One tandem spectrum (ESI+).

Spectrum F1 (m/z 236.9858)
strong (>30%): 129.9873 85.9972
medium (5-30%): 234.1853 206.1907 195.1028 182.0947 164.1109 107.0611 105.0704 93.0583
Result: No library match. No formula scored well. Elutes at 12.2 min.

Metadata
Run type: blank
Title: 20200311 Pseudomonas psychrophila sp JB418 MS2
Keywords: Pseudomonas psychrophila
